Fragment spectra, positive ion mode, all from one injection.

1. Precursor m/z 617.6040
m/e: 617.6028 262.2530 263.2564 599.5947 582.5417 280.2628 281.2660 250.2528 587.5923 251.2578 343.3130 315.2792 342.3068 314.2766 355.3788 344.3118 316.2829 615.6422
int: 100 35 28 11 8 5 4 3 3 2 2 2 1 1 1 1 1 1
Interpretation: Ion formula probably C41H78NO2+. What was isolated is the M+1 isotope of that ion. RT = 502 s

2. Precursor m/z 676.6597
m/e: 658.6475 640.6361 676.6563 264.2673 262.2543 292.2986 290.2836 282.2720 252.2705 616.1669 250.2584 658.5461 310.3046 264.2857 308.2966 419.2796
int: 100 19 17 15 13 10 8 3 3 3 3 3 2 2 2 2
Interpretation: The ion is C44H86NO3+. This scan alone may not settle the call. RT = 536 s

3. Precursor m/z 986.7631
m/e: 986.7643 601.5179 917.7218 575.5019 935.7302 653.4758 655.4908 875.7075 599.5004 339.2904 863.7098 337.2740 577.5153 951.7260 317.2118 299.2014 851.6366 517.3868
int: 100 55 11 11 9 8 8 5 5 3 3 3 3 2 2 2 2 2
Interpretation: Ion formula probably C59H104NO10+. RT = 501 s.
Peak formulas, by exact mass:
  337.2740: C21H37O3+
  339.2904: C21H39O3+
  575.5019: C37H67O4+
  601.5179: C39H69O4+
  653.4758: C41H65O6+
  863.7098: C56H95O6+
  951.7260: C59H99O9+
  986.7643: C59H104NO10+ (precursor)

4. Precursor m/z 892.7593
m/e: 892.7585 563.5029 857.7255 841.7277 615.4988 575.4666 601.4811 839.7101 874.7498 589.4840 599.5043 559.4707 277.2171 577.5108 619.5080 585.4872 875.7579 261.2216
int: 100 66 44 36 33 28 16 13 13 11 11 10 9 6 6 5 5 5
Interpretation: Losses from the precursor: H2O to 874.7498, H2O + NH3 to 857.7255. Formula: undetermined. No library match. RT = 542 s

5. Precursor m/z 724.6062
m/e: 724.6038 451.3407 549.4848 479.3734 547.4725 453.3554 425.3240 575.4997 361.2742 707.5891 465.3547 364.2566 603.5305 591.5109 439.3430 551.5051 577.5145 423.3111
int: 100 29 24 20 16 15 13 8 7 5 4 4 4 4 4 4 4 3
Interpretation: Formula: undetermined. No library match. RT = 472 s

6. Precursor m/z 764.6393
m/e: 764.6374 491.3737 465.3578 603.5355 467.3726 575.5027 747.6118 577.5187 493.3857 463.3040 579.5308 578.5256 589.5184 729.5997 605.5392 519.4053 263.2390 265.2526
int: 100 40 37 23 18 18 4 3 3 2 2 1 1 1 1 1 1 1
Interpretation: Ion formula probably C46H86NO7+. RT = 490 s.
Peak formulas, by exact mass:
  465.3578: C28H49O5+
  467.3726: C28H51O5+
  491.3737: C30H51O5+
  575.5027: C37H67O4+
  577.5187: C37H69O4+
  603.5355: C39H71O4+
  747.6118: C46H83O7+
  764.6374: C46H86NO7+ (precursor)

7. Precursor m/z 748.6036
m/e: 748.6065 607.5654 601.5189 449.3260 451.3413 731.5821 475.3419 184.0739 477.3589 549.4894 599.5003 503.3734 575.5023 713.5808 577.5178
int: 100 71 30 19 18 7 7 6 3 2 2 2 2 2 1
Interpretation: Ion formula probably C45H82NO7+. RT = 466 s.
Peak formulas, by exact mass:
  449.3260: C27H45O5+
  451.3413: C27H47O5+
  475.3419: C29H47O5+
  477.3589: C29H49O5+
  601.5189: C39H69O4+
  607.5654: C39H75O4+
  731.5821: C45H79O7+
  748.6065: C45H82NO7+ (precursor)

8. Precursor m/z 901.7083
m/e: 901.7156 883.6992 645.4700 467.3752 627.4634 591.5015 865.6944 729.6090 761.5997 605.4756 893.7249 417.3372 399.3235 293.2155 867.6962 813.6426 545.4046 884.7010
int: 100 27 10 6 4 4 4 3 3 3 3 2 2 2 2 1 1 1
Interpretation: Losses from the precursor: H2O to 883.6992, 2 H2O to 865.6944. Formula: undetermined. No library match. RT = 460 s

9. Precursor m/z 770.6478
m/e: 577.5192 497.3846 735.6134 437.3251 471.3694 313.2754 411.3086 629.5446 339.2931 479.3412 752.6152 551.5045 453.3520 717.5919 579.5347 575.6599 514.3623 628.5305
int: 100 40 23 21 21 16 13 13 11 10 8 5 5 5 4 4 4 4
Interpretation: Ion formula probably C45H88NO8+. RT = 488 s.
Peak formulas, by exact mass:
  313.2754: C19H37O3+
  339.2931: C24H37N+•
  471.3694: C27H51O6+
  497.3846: C29H53O6+
  551.5045: C35H67O4+
  577.5192: C37H69O4+
  579.5347: C37H71O4+
  735.6134: C45H83O7+

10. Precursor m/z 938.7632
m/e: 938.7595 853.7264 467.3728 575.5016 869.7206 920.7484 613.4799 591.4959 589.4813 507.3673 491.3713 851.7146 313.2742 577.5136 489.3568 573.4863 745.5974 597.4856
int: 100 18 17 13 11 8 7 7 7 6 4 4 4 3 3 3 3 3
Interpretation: Formula: undetermined. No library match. RT = 470 s

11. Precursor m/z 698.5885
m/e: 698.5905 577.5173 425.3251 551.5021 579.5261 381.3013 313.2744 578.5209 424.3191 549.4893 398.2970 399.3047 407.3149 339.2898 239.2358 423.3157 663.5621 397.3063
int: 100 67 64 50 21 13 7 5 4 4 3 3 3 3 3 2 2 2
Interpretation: Ion formula probably C41H80NO7+. Confidence 0.88. RT = 477 s.
Peak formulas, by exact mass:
  313.2744: C19H37O3+
  381.3013: C23H41O4+
  425.3251: C25H45O5+
  549.4893: C35H65O4+
  551.5021: C35H67O4+
  698.5905: C41H80NO7+ (precursor)

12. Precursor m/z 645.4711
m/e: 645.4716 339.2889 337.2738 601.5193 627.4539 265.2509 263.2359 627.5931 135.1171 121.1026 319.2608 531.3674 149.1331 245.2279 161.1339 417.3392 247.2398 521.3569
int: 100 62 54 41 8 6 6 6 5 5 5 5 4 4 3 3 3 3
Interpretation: Small ions: 149.1331 C11H17+, 135.1171 C10H15+. Formula: undetermined. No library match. RT = 459 s

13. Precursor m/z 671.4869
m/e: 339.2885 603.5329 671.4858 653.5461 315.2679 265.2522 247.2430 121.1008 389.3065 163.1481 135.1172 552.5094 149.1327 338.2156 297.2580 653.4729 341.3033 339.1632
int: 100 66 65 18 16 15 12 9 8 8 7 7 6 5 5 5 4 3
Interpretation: Small ions: 163.1481 C12H19+, 149.1327 C11H17+, 135.1172 C10H15+, 121.1008 C9H13+. Formula: undetermined. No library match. RT = 482 s

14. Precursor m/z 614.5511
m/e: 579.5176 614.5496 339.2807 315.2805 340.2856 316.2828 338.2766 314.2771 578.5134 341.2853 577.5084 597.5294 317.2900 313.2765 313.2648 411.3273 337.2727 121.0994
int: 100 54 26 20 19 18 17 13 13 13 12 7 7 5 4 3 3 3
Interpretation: Ion formula probably C38H73NNaO3+. This ion alone may not settle the call. RT = 457 s

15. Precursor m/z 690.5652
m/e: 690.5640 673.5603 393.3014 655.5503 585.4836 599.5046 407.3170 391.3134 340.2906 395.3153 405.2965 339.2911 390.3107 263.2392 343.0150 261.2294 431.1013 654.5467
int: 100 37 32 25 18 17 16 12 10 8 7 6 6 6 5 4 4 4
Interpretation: Ion formula probably C42H76NO6+. This scan alone may not settle the call. RT = 482 s

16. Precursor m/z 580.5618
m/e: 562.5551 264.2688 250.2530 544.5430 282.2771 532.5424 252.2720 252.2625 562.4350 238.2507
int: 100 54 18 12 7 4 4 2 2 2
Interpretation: Tentatively the lipid Cer 37:1;O2 (C37H73NO3, [M+H]+). Confidence 0.69. RT = 464 s.
Peak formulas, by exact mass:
  250.2530: C17H32N+
  264.2688: C18H34N+
  562.5551: C37H72NO2+

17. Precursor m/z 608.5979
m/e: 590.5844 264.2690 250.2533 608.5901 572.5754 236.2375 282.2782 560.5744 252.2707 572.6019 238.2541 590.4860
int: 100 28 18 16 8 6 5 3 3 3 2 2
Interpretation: Ion formula probably C39H78NO3+. This scan alone may not settle the call. RT = 494 s

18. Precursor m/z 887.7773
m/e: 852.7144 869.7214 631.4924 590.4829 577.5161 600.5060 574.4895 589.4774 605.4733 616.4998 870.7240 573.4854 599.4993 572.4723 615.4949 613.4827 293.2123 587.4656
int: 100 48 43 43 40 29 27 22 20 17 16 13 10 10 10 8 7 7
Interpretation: Ion formula probably C55H103N2O6+. This ion alone may not settle the call. RT = 528 s

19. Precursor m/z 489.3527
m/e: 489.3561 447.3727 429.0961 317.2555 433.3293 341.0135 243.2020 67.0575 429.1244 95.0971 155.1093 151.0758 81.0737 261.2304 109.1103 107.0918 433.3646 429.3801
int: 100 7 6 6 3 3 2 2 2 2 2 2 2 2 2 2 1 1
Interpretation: Formula: undetermined. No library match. RT = 459 s

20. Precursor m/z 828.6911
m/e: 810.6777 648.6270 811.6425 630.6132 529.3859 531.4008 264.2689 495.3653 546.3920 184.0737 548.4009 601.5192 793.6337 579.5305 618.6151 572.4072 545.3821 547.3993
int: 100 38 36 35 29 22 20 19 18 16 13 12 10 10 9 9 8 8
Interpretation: The ion is C48H94NO9+. RT = 495 s

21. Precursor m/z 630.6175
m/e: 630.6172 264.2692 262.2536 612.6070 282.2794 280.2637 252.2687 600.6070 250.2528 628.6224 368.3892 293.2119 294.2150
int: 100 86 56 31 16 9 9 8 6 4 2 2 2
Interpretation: Ion formula probably C42H80NO2+. This spectrum alone may not be enough to confirm it. Confidence 0.63. RT = 510 s.
Peak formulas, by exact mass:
  250.2528: C17H32N+
  252.2687: C17H34N+
  262.2536: C18H32N+
  264.2692: C18H34N+
  280.2637: C18H34NO+
  282.2794: C18H36NO+
  600.6070: C41H78NO+
  612.6070: C42H78NO+
  630.6172: C42H80NO2+ (precursor)

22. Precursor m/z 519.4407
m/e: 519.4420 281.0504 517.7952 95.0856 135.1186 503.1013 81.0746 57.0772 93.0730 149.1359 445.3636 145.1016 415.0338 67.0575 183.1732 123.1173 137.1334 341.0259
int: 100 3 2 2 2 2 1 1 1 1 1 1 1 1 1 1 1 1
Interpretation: Small ions: 145.1016 C11H13+, 137.1334 C10H17+, 123.1173 C9H15+, 95.0856 C7H11+. Formula: undetermined. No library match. RT = 494 s

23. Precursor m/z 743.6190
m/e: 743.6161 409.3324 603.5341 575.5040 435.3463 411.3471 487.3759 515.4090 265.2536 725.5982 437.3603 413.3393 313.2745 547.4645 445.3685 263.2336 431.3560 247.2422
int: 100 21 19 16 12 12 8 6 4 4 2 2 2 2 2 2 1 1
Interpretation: Likely formula C47H82O6 ([M+H]+, ion C47H83O6+). Confidence 0.74. RT = 533 s.
Peak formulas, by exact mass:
  247.2422: C18H31+
  265.2536: C18H33O+
  313.2745: C19H37O3+
  409.3324: C25H45O4+
  411.3471: C25H47O4+
  435.3463: C27H47O4+
  445.3685: C29H49O3+
  515.4090: C33H55O4+
  575.5040: C37H67O4+
  603.5341: C39H71O4+
  743.6161: C47H83O6+ (precursor)

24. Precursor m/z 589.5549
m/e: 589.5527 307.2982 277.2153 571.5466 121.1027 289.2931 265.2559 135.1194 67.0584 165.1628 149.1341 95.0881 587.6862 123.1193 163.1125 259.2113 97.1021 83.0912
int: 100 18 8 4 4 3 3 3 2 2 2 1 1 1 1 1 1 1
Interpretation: Losses from the precursor: H2O to 571.5466. Small ions: 163.1125 C11H15O+, 97.1021 C7H13+. Formula: undetermined. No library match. RT = 461 s

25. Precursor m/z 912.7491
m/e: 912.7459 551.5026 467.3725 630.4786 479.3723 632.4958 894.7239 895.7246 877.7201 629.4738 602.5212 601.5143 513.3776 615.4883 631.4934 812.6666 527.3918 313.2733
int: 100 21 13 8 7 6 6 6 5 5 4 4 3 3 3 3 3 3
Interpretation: Losses from the precursor: NH3 to 895.7246, H2O + NH3 to 877.7201. Formula: undetermined. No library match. RT = 523 s

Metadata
Species named by the depositors: Homo sapiens/Rattus norvegicus
Run details: method: QTOF positive mode
Data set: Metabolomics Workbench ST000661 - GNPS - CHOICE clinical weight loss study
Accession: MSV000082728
